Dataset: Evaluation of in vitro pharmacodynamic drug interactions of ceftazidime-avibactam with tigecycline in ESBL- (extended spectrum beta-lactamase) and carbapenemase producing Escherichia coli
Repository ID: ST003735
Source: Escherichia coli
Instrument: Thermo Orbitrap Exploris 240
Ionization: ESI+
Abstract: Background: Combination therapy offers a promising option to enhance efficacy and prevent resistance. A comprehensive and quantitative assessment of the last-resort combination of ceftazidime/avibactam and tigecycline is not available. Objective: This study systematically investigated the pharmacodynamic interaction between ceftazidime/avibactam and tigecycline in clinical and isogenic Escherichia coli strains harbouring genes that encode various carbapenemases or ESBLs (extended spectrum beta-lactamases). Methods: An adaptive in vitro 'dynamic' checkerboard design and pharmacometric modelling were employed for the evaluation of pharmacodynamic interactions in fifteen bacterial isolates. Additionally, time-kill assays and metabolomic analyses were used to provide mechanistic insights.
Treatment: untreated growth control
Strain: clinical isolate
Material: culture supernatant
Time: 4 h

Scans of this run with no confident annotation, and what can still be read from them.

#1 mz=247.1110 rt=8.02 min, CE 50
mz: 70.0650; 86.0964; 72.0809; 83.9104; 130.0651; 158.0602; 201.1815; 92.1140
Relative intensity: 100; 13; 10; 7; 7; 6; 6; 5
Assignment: [M+H]+ of C10H18N2O3S; a weak lead is Methionylproline, CSCCC(N)C(=O)N1CCCC1C(=O)O or something close to it. Class: Carboxylic acids and derivatives. (p = 0.70).
Structure candidates for C10H18N2O3S [M+H]+, most likely first: Methionylproline, CSCCC(N)C(=O)N1CCCC1C(=O)O: 0.70; Prolyl-Methionine, CSCCC(NC(=O)C1CCCN1)C(=O)O: 0.04; something else: 0.26
Peaks: 70.0650 C4H8N+; 72.0809 C4H10N+; 86.0964 C5H12N+; 130.0651 C9H8N+

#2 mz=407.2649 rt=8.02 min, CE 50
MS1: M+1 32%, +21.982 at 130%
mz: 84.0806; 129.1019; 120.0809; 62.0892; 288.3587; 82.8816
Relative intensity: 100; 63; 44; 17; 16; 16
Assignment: [M+H]+ of C21H34N4O4; a weak lead is Lys-Phe-Leu, CC(C)CC(NC(=O)C(Cc1ccccc1)NC(=O)C(N)CCCCN)C(=O)O or something close to it. Class: Polypeptides. (p = 0.52).
Structure candidates for C21H34N4O4 [M+H]+, most likely first: Lys-Phe-Leu, CC(C)CC(NC(=O)C(Cc1ccccc1)NC(=O)C(N)CCCCN)C(=O)O: 0.08; Lys-Phe-Ile, CCC(C)C(NC(=O)C(Cc1ccccc1)NC(=O)C(N)CCCCN)C(=O)O: 0.05; something else: 0.87
Peaks: 84.0806 C5H10N+; 120.0809 C8H10N+; 129.1019 C6H13N2O+

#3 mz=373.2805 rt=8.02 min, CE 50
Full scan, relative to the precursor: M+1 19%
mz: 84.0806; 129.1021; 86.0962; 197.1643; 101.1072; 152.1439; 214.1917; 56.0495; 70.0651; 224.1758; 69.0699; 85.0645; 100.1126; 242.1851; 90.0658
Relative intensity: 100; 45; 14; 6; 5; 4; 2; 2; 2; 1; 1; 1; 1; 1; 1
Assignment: [M+H]+ of C18H36N4O4; a weak lead is Leu-Lys-Leu, CC(C)CC(N)C(=O)NC(CCCCN)C(=O)NC(CC(C)C)C(=O)O or something close to it. (p = 0.53).
Peaks: 84.0806 C5H10N+; 86.0962 C5H12N+; 101.1072 C5H13N2+; 129.1021 C6H13N2O+; 197.1643 C11H21N2O+

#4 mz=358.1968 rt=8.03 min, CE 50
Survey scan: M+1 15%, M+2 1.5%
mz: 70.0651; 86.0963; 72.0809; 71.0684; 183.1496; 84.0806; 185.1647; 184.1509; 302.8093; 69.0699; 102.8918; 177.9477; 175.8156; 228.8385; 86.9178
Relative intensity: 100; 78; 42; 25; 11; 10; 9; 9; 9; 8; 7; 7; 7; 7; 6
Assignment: [M+H]+ of C16H27N3O6; a weak lead is Pro-Glu-Ile, CCC(C)C(NC(=O)C(CCC(=O)O)NC(=O)C1CCCN1)C(=O)O or something close to it. (p = 0.51).
Peaks: 69.0699 C5H9+; 70.0651 C4H8N+; 72.0809 C4H10N+; 84.0806 C5H10N+; 86.0963 C5H12N+; 183.1496 C10H19N2O+; 185.1647 C10H21N2O+

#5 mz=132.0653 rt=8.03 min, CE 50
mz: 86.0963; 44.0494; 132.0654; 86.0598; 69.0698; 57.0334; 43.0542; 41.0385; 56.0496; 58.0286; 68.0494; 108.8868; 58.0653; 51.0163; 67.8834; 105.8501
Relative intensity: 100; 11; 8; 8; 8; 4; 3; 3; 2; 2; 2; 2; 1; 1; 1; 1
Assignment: Composition C5H10NO3+; not identified further. Some main peaks are unassigned, so the spectrum may be mixed. The spectrum may be mixed.

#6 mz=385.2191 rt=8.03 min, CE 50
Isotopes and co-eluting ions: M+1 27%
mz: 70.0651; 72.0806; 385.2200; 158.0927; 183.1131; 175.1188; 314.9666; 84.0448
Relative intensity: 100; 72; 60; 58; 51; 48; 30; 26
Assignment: [M+H]+ of C16H28N6O5; a weak lead is PyroGlu-Val-Arg, CC(C)C(NC(=O)C1CCC(=O)N1)C(=O)NC(CCCN=C(N)N)C(=O)O or something close to it. (p = 0.69).
Structure candidates, most likely first: PyroGlu-Val-Arg, CC(C)C(NC(=O)C1CCC(=O)N1)C(=O)NC(CCCN=C(N)N)C(=O)O as [M+H]+: 0.69; glutamylvalylarginine, CC(C)C(NC(=O)C(N)CCC(=O)O)C(=O)NC(CCCN=C(N)N)C(=O)O as [M+H-H2O]+: 0.03; something else: 0.28
Peaks: 70.0651 C4H8N+; 72.0806 C4H10N+; 84.0448 C4H6NO+; 158.0927 C6H12N3O2+; 175.1188 C6H15N4O2+; 183.1131 C9H15N2O2+; 385.2200 C16H29N6O5+ (precursor)

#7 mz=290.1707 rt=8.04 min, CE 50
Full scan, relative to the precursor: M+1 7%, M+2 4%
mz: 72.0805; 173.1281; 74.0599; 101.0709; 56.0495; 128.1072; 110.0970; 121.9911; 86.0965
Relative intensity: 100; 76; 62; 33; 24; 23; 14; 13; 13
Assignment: [M+H]+ of C12H23N3O5; a weak lead is Thr-Val-Ala, CC(NC(=O)C(NC(=O)C(N)C(C)O)C(C)C)C(=O)O or something close to it. (p = 0.61).
Structure candidates for C12H23N3O5 [M+H]+, most likely first: Thr-Val-Ala, CC(NC(=O)C(NC(=O)C(N)C(C)O)C(C)C)C(=O)O: 0.61; something else: 0.39
Peaks: 56.0495 C3H6N+; 72.0805 C4H10N+; 74.0599 C3H8NO+; 86.0965 C5H12N+; 101.0709 C4H9N2O+; 110.0970 C7H12N+; 128.1072 C7H14NO+; 173.1281 C8H17N2O2+

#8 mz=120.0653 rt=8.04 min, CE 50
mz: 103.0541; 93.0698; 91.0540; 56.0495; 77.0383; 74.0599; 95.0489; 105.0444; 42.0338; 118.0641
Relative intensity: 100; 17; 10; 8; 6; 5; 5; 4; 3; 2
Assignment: Composition C4H10NO3+; not identified further. The spectrum may be mixed.

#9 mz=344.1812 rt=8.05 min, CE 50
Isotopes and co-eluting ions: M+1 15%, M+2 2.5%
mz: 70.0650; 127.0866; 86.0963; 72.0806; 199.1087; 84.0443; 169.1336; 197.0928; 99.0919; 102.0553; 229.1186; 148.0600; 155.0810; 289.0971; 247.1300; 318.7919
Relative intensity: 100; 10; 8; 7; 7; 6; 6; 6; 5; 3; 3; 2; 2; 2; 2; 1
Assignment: [M+H]+ of C15H25N3O6; a weak lead is Pro-Glu-Val, CC(C)C(NC(=O)C(CCC(=O)O)NC(=O)C1CCCN1)C(=O)O or something close to it. (p = 0.56).
Structure candidates for C15H25N3O6 [M+H]+, most likely first: Pro-Glu-Val, CC(C)C(NC(=O)C(CCC(=O)O)NC(=O)C1CCCN1)C(=O)O: 0.56; something else: 0.44
Peaks: 70.0650 C4H8N+; 72.0806 C4H10N+; 84.0443 C4H6NO+; 86.0963 C5H12N+; 99.0919 C5H11N2+; 127.0866 C6H11N2O+; 169.1336 C9H17N2O+

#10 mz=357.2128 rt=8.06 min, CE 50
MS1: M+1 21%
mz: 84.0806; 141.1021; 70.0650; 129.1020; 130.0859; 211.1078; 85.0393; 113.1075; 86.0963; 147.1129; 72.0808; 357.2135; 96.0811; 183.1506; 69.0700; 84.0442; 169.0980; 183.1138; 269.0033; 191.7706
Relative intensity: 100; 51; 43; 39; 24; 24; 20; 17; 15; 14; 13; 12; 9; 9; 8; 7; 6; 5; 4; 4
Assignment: Ion C16H29N4O5+, likely [M+H]+ of C16H28N4O5; structure open. (p = 0.73).
Structure candidates for C16H28N4O5 [M+H]+, most likely first: PyroGlu-Val-Lys, CC(C)C(NC(=O)C1CCC(=O)N1)C(=O)NC(CCCCN)C(=O)O: 0.26; something else: 0.74
Peaks: 69.0700 C5H9+; 70.0650 C4H8N+; 72.0808 C4H10N+; 84.0442 C4H6NO+; 84.0806 C5H10N+; 85.0393 C3H5N2O+; 86.0963 C5H12N+; 96.0811 C6H10N+; 113.1075 C6H13N2+; 129.1020 C6H13N2O+; 130.0859 C6H12NO2+; 141.1021 C7H13N2O+; 147.1129 C6H15N2O2+; 211.1078 C10H15N2O3+; 357.2135 C16H29N4O5+ (precursor)

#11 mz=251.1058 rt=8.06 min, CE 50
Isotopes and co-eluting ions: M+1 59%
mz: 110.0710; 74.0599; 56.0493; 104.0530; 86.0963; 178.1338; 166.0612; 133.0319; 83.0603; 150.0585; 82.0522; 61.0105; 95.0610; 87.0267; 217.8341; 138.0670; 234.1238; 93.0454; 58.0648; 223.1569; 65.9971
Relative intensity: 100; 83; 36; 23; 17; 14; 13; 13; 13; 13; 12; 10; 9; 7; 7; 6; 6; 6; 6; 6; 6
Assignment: Small ions: 110.0710 C5H8N3+, 86.0963 C5H12N+, 83.0603 C4H7N2+, 74.0599 C3H8NO+, 58.0648 C3H8N+, 56.0493 C3H6N+. No formula scored well. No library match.

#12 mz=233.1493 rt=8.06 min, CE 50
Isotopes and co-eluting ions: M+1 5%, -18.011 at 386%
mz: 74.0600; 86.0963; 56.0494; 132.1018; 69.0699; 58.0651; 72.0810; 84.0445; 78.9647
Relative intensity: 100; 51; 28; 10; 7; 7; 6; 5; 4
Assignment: Ion C10H21N2O4+, likely [M+H]+ of C10H20N2O4; structure open. Class: Carboxylic acids and derivatives. (p = 0.97).
Structure candidates for C10H20N2O4 [M+H]+, most likely first: Threonylleucine, CC(C)CC(NC(=O)C(N)C(C)O)C(=O)O: 0.30; Thr-Ile, CCC(C)C(NC(=O)C(N)C(C)O)C(=O)O: 0.10; something else: 0.60
Peaks: 56.0494 C3H6N+; 58.0651 C3H8N+; 69.0699 C5H9+; 72.0810 C4H10N+; 74.0600 C3H8NO+; 84.0445 C4H6NO+; 86.0963 C5H12N+; 132.1018 C6H14NO2+

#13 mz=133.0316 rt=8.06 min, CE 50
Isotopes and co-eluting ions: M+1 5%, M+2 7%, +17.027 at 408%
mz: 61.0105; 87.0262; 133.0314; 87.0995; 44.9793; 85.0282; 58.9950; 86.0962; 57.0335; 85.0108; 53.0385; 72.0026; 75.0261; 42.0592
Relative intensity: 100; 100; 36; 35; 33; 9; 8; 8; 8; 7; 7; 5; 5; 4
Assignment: Ion C5H9O2S+, likely [M+H]+ of C5H8O2S; structure open. (p = 0.73).
Structure candidates for C5H8O2S [M+H]+, most likely first: 3-methylsulfanyloxolan-2-one, CSC1CCOC1=O: 0.19; something else: 0.81
Peaks: 44.9793 CHS+ loss of C4H8O2; 53.0385 C4H5+ loss of CH4O2S; 57.0335 C3H5O+ loss of C2H4OS; 58.9950 C2H3S+ loss of C3H6O2; 61.0105 C2H5S+ loss of C3H4O2; 75.0261 C3H7S+ loss of C2H2O2; 85.0108 C4H5S+ loss of CH4O2; 85.0282 C4H5O2+ loss of CH4S; 87.0262 C4H7S+ loss of CH2O2; 133.0314 C5H9O2S+ (precursor)

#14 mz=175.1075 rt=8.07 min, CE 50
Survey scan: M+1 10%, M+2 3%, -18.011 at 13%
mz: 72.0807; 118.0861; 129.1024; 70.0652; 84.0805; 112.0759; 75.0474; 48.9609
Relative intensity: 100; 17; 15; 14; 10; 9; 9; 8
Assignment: [M+H]+ of C7H14N2O3; a weak lead is Gly-Val, CC(C)C(NC(=O)CN)C(=O)O or something close to it. Class: Carboxylic acids and derivatives. (p = 0.56).
Structure candidates for C7H14N2O3 [M+H]+, most likely first: Gly-Val, CC(C)C(NC(=O)CN)C(=O)O: 0.56; Glycylnorvaline, CCCC(NC(=O)CN)C(=O)O: 0.04; something else: 0.40
Peaks: 70.0652 C4H8N+; 72.0807 C4H10N+; 84.0805 C5H10N+ loss of C2H5NO3; 112.0759 C6H10NO+ loss of CH5NO2; 118.0861 C5H12NO2+ loss of C2H3NO; 129.1024 C6H13N2O+ loss of CH2O2

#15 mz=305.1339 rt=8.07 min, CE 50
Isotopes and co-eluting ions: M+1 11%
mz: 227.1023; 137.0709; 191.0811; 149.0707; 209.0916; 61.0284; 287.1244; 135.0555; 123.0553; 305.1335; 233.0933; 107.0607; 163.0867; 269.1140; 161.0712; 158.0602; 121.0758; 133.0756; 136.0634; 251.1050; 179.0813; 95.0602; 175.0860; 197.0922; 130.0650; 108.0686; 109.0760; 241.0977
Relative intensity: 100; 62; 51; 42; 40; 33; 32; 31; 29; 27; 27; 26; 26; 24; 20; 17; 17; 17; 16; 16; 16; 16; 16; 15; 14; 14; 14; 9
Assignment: [M+H]+ of C12H20N2O7; probably Deoxyfructosazine, OCC(O)C(O)Cc1cnc(C(O)C(O)C(O)CO)cn1 or a near isomer. Class: Diazines. (p = 0.78).
Structure candidates for C12H20N2O7 [M+H]+, most likely first: Deoxyfructosazine, OCC(O)C(O)Cc1cnc(C(O)C(O)C(O)CO)cn1: 0.30; OCC(O)C(O)Cc1cncc(C(O)C(O)C(O)CO)n1: 0.11; something else: 0.59
Peaks: 61.0284 C2H5O2+; 95.0602 C5H7N2+; 107.0607 C6H7N2+; 108.0686 C6H8N2+•; 109.0760 C6H9N2+; 121.0758 C7H9N2+; 123.0553 C6H7N2O+; 130.0650 C9H8N+; 133.0756 C8H9N2+; 135.0555 C7H7N2O+; 136.0634 C7H8N2O+•; 137.0709 C7H9N2O+; 149.0707 C8H9N2O+; 158.0602 C10H8NO+; 161.0712 C9H9N2O+; 163.0867 C9H11N2O+; 175.0860 C10H11N2O+; 179.0813 C9H11N2O2+; 191.0811 C10H11N2O2+; 197.0922 C9H13N2O3+; 209.0916 C10H13N2O3+ loss of C2H8O4; 227.1023 C10H15N2O4+ loss of C2H6O3; 287.1244 C12H19N2O6+ loss of H2O; 305.1335 C12H21N2O7+ (precursor)

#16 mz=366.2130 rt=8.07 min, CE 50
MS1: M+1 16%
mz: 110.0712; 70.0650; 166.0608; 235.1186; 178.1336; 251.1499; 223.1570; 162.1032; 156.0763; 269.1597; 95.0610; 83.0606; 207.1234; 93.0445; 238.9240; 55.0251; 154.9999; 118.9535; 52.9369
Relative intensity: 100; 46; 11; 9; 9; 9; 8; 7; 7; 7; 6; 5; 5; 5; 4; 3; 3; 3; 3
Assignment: [M+H]+ of C17H27N5O4; a weak lead is CCC(C)C(NC(=O)C(Cc1cnc[nH]1)NC(=O)C1CCCN1)C(=O)O or something close to it. (p = 0.51).
Structure candidates for C17H27N5O4 [M+H]+, most likely first: CC(C)CC(NC(=O)C(Cc1cnc[nH]1)NC(=O)C1CCCN1)C(=O)O: 0.29; CCC(C)C(NC(=O)C(Cc1cnc[nH]1)NC(=O)C1CCCN1)C(=O)O: 0.14; something else: 0.57
Peaks: 70.0650 C4H8N+; 83.0606 C4H7N2+; 93.0445 C5H5N2+; 95.0610 C5H7N2+; 110.0712 C5H8N3+; 156.0763 C6H10N3O2+; 162.1032 C9H12N3+; 166.0608 C7H8N3O2+; 178.1336 C10H16N3+; 207.1234 C10H15N4O+; 235.1186 C11H15N4O2+; 251.1499 C12H19N4O2+; 269.1597 C12H21N4O3+ loss of C5H7NO

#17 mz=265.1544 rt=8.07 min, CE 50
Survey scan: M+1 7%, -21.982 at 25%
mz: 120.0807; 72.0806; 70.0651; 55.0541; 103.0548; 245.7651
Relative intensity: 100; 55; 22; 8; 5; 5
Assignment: [M+H]+ of C14H20N2O3; probably Valylphenylalanine, CC(C)C(N)C(=O)NC(Cc1ccccc1)C(=O)O or a near isomer. Class: Carboxylic acids and derivatives. (p = 0.81).
Structure candidates for C14H20N2O3 [M+H]+, most likely first: Valylphenylalanine, CC(C)C(N)C(=O)NC(Cc1ccccc1)C(=O)O: 0.36; something else: 0.64
Peaks: 55.0541 C4H7+; 70.0651 C4H8N+; 72.0806 C4H10N+; 103.0548 C8H7+; 120.0807 C8H10N+

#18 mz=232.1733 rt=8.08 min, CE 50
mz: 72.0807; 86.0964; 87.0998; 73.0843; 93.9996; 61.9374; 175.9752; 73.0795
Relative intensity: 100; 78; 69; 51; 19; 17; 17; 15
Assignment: Composition C11H23N2O3+; not identified further. The selected precursor is its M+1 isotope peak.

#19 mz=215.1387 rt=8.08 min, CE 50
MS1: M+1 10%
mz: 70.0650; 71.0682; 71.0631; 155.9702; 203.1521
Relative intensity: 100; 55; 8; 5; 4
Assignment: Ion formula probably C10H19N2O3+. Class: Carboxylic acids and derivatives. (p = 0.83).
Peaks: 70.0650 C4H8N+
